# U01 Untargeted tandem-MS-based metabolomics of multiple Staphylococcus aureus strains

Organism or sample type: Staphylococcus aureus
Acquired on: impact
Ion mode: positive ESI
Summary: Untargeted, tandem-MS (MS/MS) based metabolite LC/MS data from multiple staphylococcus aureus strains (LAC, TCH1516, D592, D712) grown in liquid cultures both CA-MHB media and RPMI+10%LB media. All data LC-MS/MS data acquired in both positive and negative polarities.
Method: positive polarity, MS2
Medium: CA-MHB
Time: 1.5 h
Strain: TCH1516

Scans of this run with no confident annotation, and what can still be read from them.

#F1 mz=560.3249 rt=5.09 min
120.082 [29%],
136.074 [25%],
183.149 [39%] "C10H19N2O+",
197.129 [42%] "C10H17N2O2+",
217.132 [27%] "C13H17N2O+",
226.117 [100%] "C10H16N3O3+",
229.117 [25%] "C10H17N2O4+",
229.152 [43%],
244.132 [28%] "C15H18NO2+",
245.131 [41%] "C19H17+",
339.203 [34%],
341.184 [39%] "C15H25N4O5+",
344.183 [45%] "C15H26N3O6+",
468.248 [33%]
Best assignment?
Best ion formula, uncertain: C25H46N5O9+. The call may need more than this one scan. Estimated probability 0.58.

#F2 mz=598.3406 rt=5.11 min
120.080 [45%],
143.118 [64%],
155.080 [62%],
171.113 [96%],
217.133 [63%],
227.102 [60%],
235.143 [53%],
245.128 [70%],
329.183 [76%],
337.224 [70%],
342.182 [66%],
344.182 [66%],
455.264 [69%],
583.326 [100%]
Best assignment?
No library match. No confident formula. By mass alone: 120.080 C8H10N+. Possible markers: 120.080 (phenylalanine immonium).

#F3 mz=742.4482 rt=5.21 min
155.081 [35%] "C7H11N2O2+",
183.150 [58%] "C10H19N2O+",
211.144 [100%] "C11H19N2O2+",
229.154 [30%] "C11H21N2O3+",
231.172 [35%],
245.125 [23%] "C9H17N4O4+",
284.139 [26%] "C16H18N3O2+",
324.230 [35%],
399.203 [30%],
441.307 [81%],
484.293 [23%],
512.289 [30%] "C27H38N5O5+",
625.372 [32%],
742.452 [51%] "precursor"
Which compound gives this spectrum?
Tentatively CCC(C)C(NC(=O)C(NC(=O)C1CCCN1C(=O)C(Cc1ccccc1)NC(=O)C1CCCN1C(=O)CN)C(C)CC)C(=O)NC(C(=O)O)C(C)C or a related isomer (C38H59N7O8, [M+H]+). Estimated probability 0.52.
Ranked candidates for C38H59N7O8 [M+H]+: CCC(C)C(NC(=O)C(NC(=O)C1CCCN1C(=O)C(Cc1ccccc1)NC(=O)C1CCCN1C(=O)CN)C(C)CC)C(=O)NC(C(=O)O)C(C)C: 42%; CCC(C)C(NC(=O)C1CCCN1C(=O)C(Cc1ccccc1)NC(=O)C1CCCN1C(=O)CN)C(=O)NC(CC(C)C)C(=O)NC(C(=O)O)C(C)C: 12%; other: 46%

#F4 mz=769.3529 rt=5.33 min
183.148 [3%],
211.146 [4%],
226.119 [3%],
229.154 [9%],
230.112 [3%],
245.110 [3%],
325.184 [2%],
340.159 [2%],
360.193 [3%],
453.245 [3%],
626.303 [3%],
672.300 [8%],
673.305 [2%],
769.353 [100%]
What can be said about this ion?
Ion C39H50N6NaO9+, likely [M+Na]+ of C39H50N6O9; structure open. This ion alone may not settle the call. Estimated probability 0.89.

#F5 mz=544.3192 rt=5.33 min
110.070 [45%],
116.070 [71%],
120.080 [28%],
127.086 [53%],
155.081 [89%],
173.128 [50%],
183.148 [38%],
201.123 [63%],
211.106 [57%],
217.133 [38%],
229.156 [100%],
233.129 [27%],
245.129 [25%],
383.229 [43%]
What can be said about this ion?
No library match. No confident formula. By mass alone: 120.080 C8H10N+, 116.070 C5H10NO2+. Possible markers: 120.080 (phenylalanine immonium).

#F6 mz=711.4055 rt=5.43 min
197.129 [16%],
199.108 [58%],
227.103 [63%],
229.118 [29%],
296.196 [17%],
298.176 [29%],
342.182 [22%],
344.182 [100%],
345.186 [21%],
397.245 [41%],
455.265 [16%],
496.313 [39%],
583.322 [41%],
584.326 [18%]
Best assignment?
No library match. No confident formula.

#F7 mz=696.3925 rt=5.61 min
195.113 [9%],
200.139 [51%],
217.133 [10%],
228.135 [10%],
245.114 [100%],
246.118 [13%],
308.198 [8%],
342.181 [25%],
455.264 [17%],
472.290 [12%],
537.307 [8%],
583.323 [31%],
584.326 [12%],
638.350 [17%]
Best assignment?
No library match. No confident formula.

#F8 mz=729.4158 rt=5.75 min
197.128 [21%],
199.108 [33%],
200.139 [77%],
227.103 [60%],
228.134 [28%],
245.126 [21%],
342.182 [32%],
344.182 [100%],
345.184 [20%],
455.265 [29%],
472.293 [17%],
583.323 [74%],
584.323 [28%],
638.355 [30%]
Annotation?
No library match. No confident formula. Neutral losses: C3H9NO2 to 638.355.

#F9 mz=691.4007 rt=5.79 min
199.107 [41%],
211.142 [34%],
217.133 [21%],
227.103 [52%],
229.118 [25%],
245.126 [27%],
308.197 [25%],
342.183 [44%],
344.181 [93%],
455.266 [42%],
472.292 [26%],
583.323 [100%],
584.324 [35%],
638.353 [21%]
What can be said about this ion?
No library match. No confident formula.

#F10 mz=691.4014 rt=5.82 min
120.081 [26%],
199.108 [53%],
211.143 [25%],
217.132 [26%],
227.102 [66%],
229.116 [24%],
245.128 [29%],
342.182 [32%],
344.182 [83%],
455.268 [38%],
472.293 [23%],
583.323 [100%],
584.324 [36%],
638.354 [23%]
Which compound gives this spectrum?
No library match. No confident formula. By mass alone: 120.081 C8H10N+. Possible markers: 120.081 (phenylalanine immonium).

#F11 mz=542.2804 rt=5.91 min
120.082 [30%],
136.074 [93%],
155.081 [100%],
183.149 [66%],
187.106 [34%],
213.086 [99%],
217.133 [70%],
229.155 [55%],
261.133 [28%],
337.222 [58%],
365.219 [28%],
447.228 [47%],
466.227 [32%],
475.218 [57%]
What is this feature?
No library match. No confident formula. By mass alone: 120.082 C8H10N+. Possible markers: 120.082 (phenylalanine immonium).

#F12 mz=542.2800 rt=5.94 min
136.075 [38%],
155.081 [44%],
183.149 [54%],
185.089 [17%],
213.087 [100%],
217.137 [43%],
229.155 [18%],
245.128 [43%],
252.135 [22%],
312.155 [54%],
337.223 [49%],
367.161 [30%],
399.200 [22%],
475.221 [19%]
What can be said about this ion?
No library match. No confident formula.

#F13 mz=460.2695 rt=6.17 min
107.088 [14%],
118.059 [6%],
119.086 [100%] "C9H11+",
129.056 [5%],
130.048 [5%],
135.079 [76%] "C9H11O+",
136.087 [8%],
175.113 [6%],
191.071 [5%] "C11H11O3+",
210.220 [6%] "C14H28N+",
219.062 [6%],
259.178 [7%],
394.230 [6%],
457.276 [6%]
What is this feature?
Best ion formula, uncertain: C26H38NO6+. Estimated probability 0.72.

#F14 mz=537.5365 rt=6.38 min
281.298 [11%],
282.279 [100%] "C18H36NO+",
283.281 [22%],
299.304 [19%] "C18H39N2O+",
300.311 [5%],
537.538 [4%] "precursor"
Annotation?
Tentatively N-[2-(hexadecanoylamino)ethyl]hexadecanamide, CCCCCCCCCCCCCCCC(=O)NCCNC(=O)CCCCCCCCCCCCCCC or a related isomer (C34H68N2O2, [M+H]+). Likely class: Fatty Acyls. Estimated probability 0.68.
Ranked candidates for C34H68N2O2 [M+H]+: N-[2-(hexadecanoylamino)ethyl]hexadecanamide, CCCCCCCCCCCCCCCC(=O)NCCNC(=O)CCCCCCCCCCCCCCC: 68%; other: 32%

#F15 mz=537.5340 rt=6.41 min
281.293 [15%] "C18H37N2+",
282.242 [3%],
282.280 [100%] "C18H36NO+",
283.280 [22%],
299.304 [21%] "C18H39N2O+",
300.307 [7%]
What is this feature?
Tentatively N-[2-(hexadecanoylamino)ethyl]hexadecanamide, CCCCCCCCCCCCCCCC(=O)NCCNC(=O)CCCCCCCCCCCCCCC or a related isomer (C34H68N2O2, [M+H]+). Estimated probability 0.68.
Ranked candidates for C34H68N2O2 [M+H]+: N-[2-(hexadecanoylamino)ethyl]hexadecanamide, CCCCCCCCCCCCCCCC(=O)NCCNC(=O)CCCCCCCCCCCCCCC: 68%; other: 32%

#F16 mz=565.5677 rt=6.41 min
225.025 [3%],
281.295 [16%] "C18H37N2+",
282.278 [100%] "C18H36NO+",
283.286 [12%],
299.307 [15%] "C18H39N2O+",
309.285 [3%],
309.326 [6%] "C20H41N2+",
310.312 [86%] "C20H40NO+",
311.314 [13%],
319.186 [3%],
327.338 [15%] "C20H43N2O+",
358.207 [3%],
434.137 [3%],
562.383 [3%]
Best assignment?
[M+H]+ of C36H72N2O2; probably N-[2-(hexadecanoylamino)ethyl]octadecanamide, CCCCCCCCCCCCCCCCCC(=O)NCCNC(=O)CCCCCCCCCCCCCCC or a near isomer. Estimated probability 0.73.
Ranked candidates for C36H72N2O2 [M+H]+: N-[2-(hexadecanoylamino)ethyl]octadecanamide, CCCCCCCCCCCCCCCCCC(=O)NCCNC(=O)CCCCCCCCCCCCCCC: 73%; other: 27%

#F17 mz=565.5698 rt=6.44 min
191.108 [3%],
251.188 [3%],
281.295 [22%] "C18H37N2+",
282.279 [100%] "C18H36NO+",
283.286 [11%],
284.298 [4%],
299.308 [24%],
309.326 [21%] "C20H41N2+",
310.311 [76%] "C20H40NO+",
311.315 [19%],
312.318 [5%],
327.340 [15%],
547.552 [5%] "C36H71N2O+",
565.569 [5%] "precursor"
Best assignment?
Tentatively N-[2-(hexadecanoylamino)ethyl]octadecanamide, CCCCCCCCCCCCCCCCCC(=O)NCCNC(=O)CCCCCCCCCCCCCCC or a related isomer (C36H72N2O2, [M+H]+). This scan alone may not settle the call. Estimated probability 0.69.
Ranked candidates for C36H72N2O2 [M+H]+: N-[2-(hexadecanoylamino)ethyl]octadecanamide, CCCCCCCCCCCCCCCCCC(=O)NCCNC(=O)CCCCCCCCCCCCCCC: 69%; other: 31%

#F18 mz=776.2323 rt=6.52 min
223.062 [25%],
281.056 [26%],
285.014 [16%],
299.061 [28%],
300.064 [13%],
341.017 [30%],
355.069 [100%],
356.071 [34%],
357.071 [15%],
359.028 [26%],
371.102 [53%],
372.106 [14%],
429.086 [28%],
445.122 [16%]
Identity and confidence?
Reads as siloxane background ion. Estimated probability 0.95.

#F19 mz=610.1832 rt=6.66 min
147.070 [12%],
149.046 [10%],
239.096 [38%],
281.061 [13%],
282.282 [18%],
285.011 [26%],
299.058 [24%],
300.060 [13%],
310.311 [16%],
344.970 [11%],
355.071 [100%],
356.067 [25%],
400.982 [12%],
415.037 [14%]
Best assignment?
Reads as siloxane background ion. This scan alone may not settle the call. Estimated probability 0.93.

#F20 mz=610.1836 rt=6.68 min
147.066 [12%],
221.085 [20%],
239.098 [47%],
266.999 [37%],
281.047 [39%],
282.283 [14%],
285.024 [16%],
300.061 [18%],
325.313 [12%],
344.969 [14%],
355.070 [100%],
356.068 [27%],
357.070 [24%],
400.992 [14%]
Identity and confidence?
Reads as siloxane background ion. This scan alone may not settle the call. Estimated probability 0.93.

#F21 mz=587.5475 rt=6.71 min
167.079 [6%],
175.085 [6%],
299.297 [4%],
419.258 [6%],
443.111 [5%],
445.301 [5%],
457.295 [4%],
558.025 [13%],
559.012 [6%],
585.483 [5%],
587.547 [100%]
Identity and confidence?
The ion is C36H72N2NaO2+. This ion alone may not settle the call.

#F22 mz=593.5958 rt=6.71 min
123.087 [7%],
129.065 [7%] "C5H9N2O2+",
146.096 [7%] "C10H12N+",
296.297 [7%],
299.303 [8%] "C18H39N2O+",
300.175 [8%],
309.323 [43%],
310.312 [100%] "C20H40NO+",
311.314 [21%],
312.317 [17%],
327.335 [44%] "C20H43N2O+",
338.347 [9%],
363.172 [11%],
407.218 [6%]
Annotation?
Ion C38H77N2O2+, likely [M+H]+ of C38H76N2O2; structure open. This scan alone may not settle the call. Estimated probability 0.79.
Ranked candidates for C38H76N2O2 [M+H]+: CCCCCCCCCCCCCCCCCC(=O)NCCNC(=O)CCCCCCCCCCCCCCCCC: 35%; CC(C)CCCCCCCCCCCCCCC(=O)NCCNC(=O)CCCCCCCCCCCCCCC(C)C: 4%; other: 61%

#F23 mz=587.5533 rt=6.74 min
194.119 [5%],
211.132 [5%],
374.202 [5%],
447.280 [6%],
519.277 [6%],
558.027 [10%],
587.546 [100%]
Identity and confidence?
Best ion formula, uncertain: C36H72N2NaO2+. This ion alone may not settle the call.

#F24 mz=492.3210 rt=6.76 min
111.118 [4%],
188.078 [5%],
251.046 [49%] "C12H12O4P+",
252.056 [6%],
296.245 [4%],
307.108 [63%] "C16H20O4P+",
308.109 [5%],
363.172 [100%] "C20H28O4P+",
364.174 [32%],
365.168 [7%],
408.334 [5%],
419.235 [21%] "C24H36O4P+",
419.393 [5%],
476.295 [5%] "C27H43NO4P+"
Best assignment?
Tentatively bis(2,4-ditert-butylphenyl) hydrogen phosphate, CC(C)(C)c1ccc(OP(=O)(O)Oc2ccc(C(C)(C)C)cc2C(C)(C)C)c(C(C)(C)C)c1 (C28H43O4P, [M+NH4]+). Estimated probability 0.62.
Ranked candidates for C28H43O4P [M+NH4]+: bis(2,4-ditert-butylphenyl) hydrogen phosphate, CC(C)(C)c1ccc(OP(=O)(O)Oc2ccc(C(C)(C)C)cc2C(C)(C)C)c(C(C)(C)C)c1: 62%; bis(2,6-ditert-butylphenyl) hydrogen phosphate, CC(C)(C)c1cccc(C(C)(C)C)c1OP(=O)(O)Oc1c(C(C)(C)C)cccc1C(C)(C)C: 4%; bis(3,5-ditert-butylphenyl) hydrogen phosphate, CC(C)(C)c1cc(OP(=O)(O)Oc2cc(C(C)(C)C)cc(C(C)(C)C)c2)cc(C(C)(C)C)c1: 3%; other: 31%

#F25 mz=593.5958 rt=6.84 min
133.089 [5%],
230.102 [6%],
282.130 [7%],
282.287 [6%],
299.062 [6%],
309.324 [24%] "C20H41N2+",
310.312 [100%] "C20H40NO+",
311.311 [22%],
312.322 [7%],
327.340 [43%],
328.349 [5%],
355.057 [8%],
357.151 [5%],
593.603 [8%] "precursor"
Identity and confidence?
Ion C38H77N2O2+, likely [M+H]+ of C38H76N2O2; structure open. This scan alone may not settle the call. Estimated probability 0.79.
Ranked candidates for C38H76N2O2 [M+H]+: CCCCCCCCCCCCCCCCCC(=O)NCCNC(=O)CCCCCCCCCCCCCCCCC: 35%; CC(C)CCCCCCCCCCCCCCC(=O)NCCNC(=O)CCCCCCCCCCCCCCC(C)C: 4%; other: 61%

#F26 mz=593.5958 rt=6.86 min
90.060 [4%],
158.128 [5%],
241.120 [5%],
309.323 [12%] "C20H41N2+",
310.312 [100%] "C20H40NO+",
311.328 [9%] "C21H43O+",
313.283 [5%] "C18H37N2O2+",
327.337 [17%] "C20H43N2O+",
328.337 [13%],
338.343 [6%] "C22H44NO+",
339.348 [4%],
343.175 [4%],
355.365 [4%] "C22H47N2O+",
429.290 [4%]
Which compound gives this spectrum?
[M+H]+ of C38H76N2O2; probably CCCCCCCCCCCCCCCCCC(=O)NCCNC(=O)CCCCCCCCCCCCCCCCC or a near isomer. Likely class: Fatty Acyls. Estimated probability 0.72.
Ranked candidates for C38H76N2O2 [M+H]+: CCCCCCCCCCCCCCCCCC(=O)NCCNC(=O)CCCCCCCCCCCCCCCCC: 72%; other: 28%
